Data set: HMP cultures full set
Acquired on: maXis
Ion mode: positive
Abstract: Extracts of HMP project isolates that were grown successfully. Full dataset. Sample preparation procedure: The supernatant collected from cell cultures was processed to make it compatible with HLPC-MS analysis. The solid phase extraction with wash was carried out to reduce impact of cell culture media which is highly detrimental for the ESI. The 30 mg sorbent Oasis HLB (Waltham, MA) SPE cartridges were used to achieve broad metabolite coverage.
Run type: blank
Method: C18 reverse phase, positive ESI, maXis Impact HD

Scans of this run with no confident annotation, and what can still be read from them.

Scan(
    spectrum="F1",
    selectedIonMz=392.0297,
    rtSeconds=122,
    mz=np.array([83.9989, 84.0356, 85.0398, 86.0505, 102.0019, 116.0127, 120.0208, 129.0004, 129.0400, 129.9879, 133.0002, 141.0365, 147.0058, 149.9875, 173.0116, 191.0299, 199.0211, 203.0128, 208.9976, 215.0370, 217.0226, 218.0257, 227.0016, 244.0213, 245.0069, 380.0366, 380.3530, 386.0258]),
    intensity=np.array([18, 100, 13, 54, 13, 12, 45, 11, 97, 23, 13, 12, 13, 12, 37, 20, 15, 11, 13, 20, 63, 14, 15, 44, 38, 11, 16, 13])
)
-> Formula: undetermined. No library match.

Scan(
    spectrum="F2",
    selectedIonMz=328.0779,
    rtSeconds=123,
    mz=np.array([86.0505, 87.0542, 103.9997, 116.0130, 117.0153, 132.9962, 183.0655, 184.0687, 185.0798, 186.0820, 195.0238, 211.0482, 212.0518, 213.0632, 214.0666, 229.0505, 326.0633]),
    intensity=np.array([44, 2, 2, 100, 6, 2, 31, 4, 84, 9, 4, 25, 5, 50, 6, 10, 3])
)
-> Tentative formulas, best first: C12H14N3O8+, score 0.46. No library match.

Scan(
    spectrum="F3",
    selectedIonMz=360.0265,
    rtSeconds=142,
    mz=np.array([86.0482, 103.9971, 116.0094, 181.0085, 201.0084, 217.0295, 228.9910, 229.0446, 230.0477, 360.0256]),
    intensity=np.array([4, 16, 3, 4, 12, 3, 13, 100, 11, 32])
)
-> Tentative formulas, best first: C13H11N3NaO6S+, score 0.20. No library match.

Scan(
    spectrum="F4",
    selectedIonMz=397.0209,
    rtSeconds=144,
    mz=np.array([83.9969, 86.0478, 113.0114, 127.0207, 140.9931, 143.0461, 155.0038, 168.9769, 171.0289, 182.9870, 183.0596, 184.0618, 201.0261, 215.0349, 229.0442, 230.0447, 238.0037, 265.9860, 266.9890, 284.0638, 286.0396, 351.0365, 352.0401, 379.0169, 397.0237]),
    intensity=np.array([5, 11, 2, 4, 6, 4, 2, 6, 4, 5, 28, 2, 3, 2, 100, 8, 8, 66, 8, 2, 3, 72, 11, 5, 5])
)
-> Tentative formulas, best first: C10H14N4O9PS+, score 0.11. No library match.

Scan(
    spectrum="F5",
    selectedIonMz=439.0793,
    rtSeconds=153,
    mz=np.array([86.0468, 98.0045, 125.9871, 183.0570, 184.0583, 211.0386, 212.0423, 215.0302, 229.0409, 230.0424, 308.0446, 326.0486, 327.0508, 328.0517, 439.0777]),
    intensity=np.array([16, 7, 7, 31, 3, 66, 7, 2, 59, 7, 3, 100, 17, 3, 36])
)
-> Tentative formulas, best first: C18H19N2O9S+, score 0.12. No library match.

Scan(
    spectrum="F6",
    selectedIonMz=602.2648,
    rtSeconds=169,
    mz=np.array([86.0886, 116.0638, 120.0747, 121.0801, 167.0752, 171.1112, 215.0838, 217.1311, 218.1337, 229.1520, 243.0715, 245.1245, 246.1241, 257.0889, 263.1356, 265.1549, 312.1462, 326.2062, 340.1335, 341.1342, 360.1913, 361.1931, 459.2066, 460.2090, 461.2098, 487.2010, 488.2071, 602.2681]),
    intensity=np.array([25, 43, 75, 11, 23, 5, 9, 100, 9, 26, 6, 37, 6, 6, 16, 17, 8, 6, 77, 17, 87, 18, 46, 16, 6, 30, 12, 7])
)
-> Likely formula C29H39N5O7S ([M+H]+, ion C29H40N5O7S+). Class: Polypeptides. This scan alone may not settle the call.
Candidates for C29H39N5O7S [M+H]+, with the chance of each: CSCCC(NC(=O)C1CCC(=O)N1)C(=O)N1CCCC1C(=O)NC(Cc1ccccc1)C(=O)N1CCCC1C(=O)O (in silico) (0.19) | not listed (0.81)

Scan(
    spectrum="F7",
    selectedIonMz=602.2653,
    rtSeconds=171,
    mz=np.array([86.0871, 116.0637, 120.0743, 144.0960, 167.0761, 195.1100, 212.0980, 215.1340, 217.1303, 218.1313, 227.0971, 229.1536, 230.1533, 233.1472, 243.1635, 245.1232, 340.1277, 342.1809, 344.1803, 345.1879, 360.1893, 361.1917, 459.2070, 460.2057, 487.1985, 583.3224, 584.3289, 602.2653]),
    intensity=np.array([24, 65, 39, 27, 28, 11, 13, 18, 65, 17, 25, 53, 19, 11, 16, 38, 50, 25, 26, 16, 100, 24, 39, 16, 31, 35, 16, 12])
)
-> Likely formula C29H39N5O7S ([M+H]+, ion C29H40N5O7S+). Class: Polypeptides. This scan alone may not settle the call.
Candidates for C29H39N5O7S [M+H]+, with the chance of each: CSCCC(NC(=O)C1CCC(=O)N1)C(=O)N1CCCC1C(=O)NC(Cc1ccccc1)C(=O)N1CCCC1C(=O)O (in silico) (0.19) | not listed (0.81)

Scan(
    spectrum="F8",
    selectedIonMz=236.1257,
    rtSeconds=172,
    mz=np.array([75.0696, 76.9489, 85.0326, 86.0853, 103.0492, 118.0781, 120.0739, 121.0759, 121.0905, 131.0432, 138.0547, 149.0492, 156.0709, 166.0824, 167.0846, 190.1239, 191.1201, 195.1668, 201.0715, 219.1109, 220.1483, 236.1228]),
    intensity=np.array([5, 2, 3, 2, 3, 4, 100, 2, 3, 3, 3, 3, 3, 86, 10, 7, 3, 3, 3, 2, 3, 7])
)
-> Tentative composition C11H19NNaO3+. This ion alone may not settle the call. Much of the strong signal is not assigned to this ion.

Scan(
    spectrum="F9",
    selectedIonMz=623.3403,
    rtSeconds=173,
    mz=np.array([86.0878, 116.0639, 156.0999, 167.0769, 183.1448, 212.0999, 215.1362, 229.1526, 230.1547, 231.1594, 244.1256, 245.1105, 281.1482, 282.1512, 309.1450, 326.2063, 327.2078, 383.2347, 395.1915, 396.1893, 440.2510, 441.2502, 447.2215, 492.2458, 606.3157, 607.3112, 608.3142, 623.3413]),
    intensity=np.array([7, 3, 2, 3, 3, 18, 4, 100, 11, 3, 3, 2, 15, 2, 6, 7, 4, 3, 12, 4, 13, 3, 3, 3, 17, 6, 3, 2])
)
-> Peaks explained: 607.3112 C28H43N6O9+, 606.3157 C29H44N5O9+, 395.1915 C18H27N4O6+, 326.2063 C16H28N3O4+. Likely formula C29H46N6O9 ([M+H]+, ion C29H47N6O9+).

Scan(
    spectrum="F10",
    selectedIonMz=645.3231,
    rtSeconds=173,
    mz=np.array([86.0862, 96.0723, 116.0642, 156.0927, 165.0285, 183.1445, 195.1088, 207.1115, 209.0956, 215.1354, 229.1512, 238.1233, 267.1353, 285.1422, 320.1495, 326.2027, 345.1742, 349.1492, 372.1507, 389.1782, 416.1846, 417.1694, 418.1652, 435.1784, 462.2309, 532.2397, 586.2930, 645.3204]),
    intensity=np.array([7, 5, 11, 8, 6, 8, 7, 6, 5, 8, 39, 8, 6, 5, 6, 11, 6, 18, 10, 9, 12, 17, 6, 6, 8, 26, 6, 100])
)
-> Likely formula C29H46N6O9 ([M+Na]+, ion C29H46N6NaO9+). This ion alone may not settle the call.

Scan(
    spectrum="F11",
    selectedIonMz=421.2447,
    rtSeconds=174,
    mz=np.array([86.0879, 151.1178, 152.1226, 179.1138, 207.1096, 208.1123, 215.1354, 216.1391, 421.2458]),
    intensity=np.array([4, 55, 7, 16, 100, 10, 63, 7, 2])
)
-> Peaks explained: 179.1138 C5H15N4O3+, 151.1178 C4H15N4O2+. Likely formula C21H32N4O5 ([M+H]+, ion C21H33N4O5+). Class: Carboxylic acids and derivatives.

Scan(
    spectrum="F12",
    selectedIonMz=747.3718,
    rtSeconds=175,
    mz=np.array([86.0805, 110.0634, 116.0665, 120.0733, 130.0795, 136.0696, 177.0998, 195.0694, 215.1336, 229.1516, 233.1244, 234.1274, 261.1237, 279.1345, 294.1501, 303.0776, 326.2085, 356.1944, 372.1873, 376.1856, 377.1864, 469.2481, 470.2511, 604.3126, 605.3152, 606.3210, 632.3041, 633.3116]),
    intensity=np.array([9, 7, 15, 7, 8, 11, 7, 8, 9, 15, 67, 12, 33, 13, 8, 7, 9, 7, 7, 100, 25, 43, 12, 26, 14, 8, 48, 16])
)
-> Likely formula C39H50N6O9 ([M+H]+, ion C39H51N6O9+). Class: Polypeptides. This scan alone may not settle the call.

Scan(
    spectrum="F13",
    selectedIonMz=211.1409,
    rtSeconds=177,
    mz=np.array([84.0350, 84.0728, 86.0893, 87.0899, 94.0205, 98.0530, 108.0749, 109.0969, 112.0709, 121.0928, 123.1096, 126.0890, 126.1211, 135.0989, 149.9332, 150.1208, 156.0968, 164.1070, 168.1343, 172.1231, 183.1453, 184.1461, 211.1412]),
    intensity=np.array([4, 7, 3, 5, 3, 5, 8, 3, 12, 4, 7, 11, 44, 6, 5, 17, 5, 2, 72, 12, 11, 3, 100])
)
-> Mass differences fit CO to 183.1453, HNCO to 168.1343. Formula: undetermined. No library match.

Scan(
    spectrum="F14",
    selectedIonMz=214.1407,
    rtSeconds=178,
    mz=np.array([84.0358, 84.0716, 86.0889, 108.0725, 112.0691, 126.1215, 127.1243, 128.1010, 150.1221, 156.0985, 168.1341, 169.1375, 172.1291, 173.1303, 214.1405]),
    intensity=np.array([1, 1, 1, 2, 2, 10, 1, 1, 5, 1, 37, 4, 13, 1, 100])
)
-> Mass differences fit C2H2O to 172.1291, CH2O2 to 168.1341. Formula: undetermined. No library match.

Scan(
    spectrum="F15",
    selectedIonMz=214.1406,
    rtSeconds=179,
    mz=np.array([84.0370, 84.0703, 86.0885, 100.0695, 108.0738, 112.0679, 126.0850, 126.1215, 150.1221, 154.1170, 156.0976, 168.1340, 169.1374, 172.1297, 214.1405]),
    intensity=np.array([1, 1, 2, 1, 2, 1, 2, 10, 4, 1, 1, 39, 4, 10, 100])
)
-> Mass differences fit C2H2O to 172.1297, CH2O2 to 168.1340. Formula: undetermined. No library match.

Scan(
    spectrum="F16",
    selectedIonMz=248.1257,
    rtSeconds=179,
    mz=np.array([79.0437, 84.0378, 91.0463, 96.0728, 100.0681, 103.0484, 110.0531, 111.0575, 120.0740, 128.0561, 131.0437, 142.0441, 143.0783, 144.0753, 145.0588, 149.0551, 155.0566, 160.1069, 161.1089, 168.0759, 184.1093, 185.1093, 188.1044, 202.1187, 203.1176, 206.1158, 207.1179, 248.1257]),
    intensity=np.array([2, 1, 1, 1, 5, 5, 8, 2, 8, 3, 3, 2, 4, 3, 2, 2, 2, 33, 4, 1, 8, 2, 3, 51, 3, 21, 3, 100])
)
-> Mass differences fit C2H2O to 206.1158, CH2O2 to 202.1187, CH2O2 + H2O to 184.1093. Tentative composition C12H19NNaO3+. This scan alone may not settle the call.

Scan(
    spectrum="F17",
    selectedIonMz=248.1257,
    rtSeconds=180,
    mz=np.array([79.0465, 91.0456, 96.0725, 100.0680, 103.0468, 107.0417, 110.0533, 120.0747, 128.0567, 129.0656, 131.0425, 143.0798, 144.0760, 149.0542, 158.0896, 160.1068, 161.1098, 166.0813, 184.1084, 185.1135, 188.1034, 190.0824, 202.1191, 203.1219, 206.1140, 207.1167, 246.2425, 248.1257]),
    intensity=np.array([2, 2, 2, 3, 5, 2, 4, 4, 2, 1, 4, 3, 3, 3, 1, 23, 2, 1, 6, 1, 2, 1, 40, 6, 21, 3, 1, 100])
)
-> Mass differences fit C2H2O to 206.1140, CH2O2 to 202.1191, CH2O2 + H2O to 184.1084. Tentative composition C12H19NNaO3+. This scan alone may not settle the call.

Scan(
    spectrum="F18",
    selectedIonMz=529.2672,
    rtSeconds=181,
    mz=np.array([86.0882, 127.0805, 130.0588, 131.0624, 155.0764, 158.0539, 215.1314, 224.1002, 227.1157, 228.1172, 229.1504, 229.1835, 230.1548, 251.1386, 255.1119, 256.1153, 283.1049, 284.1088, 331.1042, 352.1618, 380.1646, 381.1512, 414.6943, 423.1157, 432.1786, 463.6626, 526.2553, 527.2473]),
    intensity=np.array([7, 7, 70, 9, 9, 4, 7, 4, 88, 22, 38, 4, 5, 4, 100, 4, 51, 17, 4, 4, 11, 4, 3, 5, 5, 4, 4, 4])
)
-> Tentative composition C27H37N4O7+. This ion alone may not settle the call.

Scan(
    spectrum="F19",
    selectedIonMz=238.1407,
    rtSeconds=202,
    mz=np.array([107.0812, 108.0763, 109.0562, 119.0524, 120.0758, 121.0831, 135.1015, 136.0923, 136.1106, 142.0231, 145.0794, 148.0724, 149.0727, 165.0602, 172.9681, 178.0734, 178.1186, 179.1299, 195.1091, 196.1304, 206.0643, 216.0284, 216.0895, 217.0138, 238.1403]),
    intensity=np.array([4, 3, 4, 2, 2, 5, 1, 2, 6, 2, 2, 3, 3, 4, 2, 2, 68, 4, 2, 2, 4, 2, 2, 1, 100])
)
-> Mass differences fit C2H4O2 to 178.1186. Fragments: 178.1186 C9H17NNaO+, 136.1106 C9H14N+. Tentative composition C11H21NNaO3+.
